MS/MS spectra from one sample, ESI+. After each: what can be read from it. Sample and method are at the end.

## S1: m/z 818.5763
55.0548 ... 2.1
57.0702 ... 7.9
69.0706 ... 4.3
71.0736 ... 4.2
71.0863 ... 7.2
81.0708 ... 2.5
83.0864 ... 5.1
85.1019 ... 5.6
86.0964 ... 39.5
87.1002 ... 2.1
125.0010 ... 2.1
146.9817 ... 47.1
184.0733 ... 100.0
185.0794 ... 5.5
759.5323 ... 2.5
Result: Low-mass fragments fit 86.0964 C5H12N+, 85.1019 C6H13+, 83.0864 C6H11+, 71.0863 C5H11+, 57.0702 C4H9+. No formula scored well. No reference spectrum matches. Retention 6.3 min.

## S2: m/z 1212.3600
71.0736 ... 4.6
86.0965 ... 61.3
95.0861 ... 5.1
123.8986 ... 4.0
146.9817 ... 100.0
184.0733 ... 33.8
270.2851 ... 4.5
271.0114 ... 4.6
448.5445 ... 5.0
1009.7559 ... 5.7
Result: Low-mass fragments fit 95.0861 C7H11+, 86.0965 C5H12N+. No formula scored well. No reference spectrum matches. Retention 6.5 min.

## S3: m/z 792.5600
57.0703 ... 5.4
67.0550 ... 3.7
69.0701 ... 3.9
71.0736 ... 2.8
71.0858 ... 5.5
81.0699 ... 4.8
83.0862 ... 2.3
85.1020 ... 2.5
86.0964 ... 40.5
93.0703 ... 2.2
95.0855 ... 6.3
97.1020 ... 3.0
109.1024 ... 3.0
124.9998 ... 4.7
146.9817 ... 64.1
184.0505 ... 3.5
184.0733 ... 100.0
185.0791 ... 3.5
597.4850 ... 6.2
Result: Low-mass fragments fit 95.0855 C7H11+, 86.0964 C5H12N+, 71.0858 C5H11+, 57.0703 C4H9+. No formula scored well. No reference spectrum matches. Retention 6.7 min.

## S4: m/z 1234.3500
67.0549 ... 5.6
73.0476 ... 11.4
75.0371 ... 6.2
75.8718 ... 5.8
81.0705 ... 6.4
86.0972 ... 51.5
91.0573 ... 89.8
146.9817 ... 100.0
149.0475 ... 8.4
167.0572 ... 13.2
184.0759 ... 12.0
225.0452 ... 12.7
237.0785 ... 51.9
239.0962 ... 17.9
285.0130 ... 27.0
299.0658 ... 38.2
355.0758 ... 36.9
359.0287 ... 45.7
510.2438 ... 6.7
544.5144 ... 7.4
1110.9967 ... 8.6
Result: Low-mass fragments fit 86.0972 C5H12N+, 81.0705 C6H9+, 67.0549 C5H7+. No formula scored well. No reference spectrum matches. Retention 6.9 min.

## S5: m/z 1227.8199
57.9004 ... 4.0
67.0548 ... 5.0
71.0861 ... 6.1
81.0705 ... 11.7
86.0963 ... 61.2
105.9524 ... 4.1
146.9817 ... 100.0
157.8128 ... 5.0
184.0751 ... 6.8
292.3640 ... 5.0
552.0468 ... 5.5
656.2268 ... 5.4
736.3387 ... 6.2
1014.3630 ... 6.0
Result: Low-mass fragments fit 86.0963 C5H12N+, 81.0705 C6H9+, 71.0861 C5H11+, 67.0548 C5H7+. No formula scored well. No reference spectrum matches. Retention 7.1 min.

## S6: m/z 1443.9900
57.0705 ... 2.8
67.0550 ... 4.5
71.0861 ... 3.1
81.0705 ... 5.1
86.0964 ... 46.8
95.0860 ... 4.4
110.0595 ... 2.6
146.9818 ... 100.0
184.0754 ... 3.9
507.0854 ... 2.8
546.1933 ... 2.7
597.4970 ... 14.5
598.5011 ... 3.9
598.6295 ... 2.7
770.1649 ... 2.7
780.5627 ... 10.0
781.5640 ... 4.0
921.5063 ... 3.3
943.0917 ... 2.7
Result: Low-mass fragments fit 86.0964 C5H12N+, 81.0705 C6H9+. No formula scored well. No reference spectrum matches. Retention 7.3 min.

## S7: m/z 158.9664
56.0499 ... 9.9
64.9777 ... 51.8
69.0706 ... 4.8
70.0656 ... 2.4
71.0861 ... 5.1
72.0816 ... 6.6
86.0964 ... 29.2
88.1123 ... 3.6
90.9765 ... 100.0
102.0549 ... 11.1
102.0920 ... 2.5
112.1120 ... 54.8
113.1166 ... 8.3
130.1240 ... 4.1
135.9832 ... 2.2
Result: No formula scored well. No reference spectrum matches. Retention 7.4 min.

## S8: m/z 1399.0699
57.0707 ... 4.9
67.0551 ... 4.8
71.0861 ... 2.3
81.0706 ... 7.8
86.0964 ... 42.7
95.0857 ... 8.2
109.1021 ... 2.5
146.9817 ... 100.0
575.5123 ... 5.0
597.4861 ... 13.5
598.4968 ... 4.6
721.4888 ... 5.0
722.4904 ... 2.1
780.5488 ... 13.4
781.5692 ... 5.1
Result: Low-mass fragments fit 95.0857 C7H11+, 86.0964 C5H12N+, 81.0706 C6H9+. Commonly read as 86.0964 (leucine or isoleucine immonium), though other structures fit. No formula scored well. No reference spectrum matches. Retention 7.5 min.

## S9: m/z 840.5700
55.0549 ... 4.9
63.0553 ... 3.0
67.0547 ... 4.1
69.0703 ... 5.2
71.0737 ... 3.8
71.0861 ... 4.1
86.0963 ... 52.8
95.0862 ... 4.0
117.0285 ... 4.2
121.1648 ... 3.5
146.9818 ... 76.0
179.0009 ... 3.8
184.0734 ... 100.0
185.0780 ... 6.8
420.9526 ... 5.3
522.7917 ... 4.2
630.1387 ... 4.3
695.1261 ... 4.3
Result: Low-mass fragments fit 86.0963 C5H12N+, 69.0703 C5H9+. No formula scored well. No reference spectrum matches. Retention 7.5 min.

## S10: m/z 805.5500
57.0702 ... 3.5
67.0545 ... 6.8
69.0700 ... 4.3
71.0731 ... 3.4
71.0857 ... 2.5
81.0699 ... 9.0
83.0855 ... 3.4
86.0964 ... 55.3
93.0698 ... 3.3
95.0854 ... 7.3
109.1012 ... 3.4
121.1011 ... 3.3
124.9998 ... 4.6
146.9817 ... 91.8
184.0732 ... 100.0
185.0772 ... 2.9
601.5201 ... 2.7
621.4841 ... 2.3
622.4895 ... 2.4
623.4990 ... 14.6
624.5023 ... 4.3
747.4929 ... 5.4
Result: Best ion formula, uncertain: C44H80NNaO8P+. The selected precursor is its M+1 isotope peak. Confidence 0.62. Retention 7.6 min.

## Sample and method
Species: Homo sapiens
MS platform: Q Exactive
Preparation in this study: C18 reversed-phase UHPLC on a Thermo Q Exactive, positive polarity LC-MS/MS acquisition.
Method: C18 RP-UHPLC, positive mode, Q Exactive
Material: blood plasma
Title: ONR HumanStudy
